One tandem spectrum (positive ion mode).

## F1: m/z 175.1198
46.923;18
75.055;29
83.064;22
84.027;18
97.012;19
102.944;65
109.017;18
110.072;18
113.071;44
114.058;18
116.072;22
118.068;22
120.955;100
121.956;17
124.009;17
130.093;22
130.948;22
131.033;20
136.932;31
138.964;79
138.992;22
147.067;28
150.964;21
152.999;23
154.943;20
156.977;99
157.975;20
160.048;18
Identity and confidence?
Tentative composition C6H15N4O2+. The call may need more than this one scan. Some main peaks are unassigned, so the spectrum may be mixed. Retention time: 0.3 min.

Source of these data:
Species: Mus musculus
Acquired on: impact
Sample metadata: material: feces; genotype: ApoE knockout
Study: ApoE-Knockout Mice Hypoxia Antibiotics
Keywords: Fecal, Mouse, Hypoxia
Accession: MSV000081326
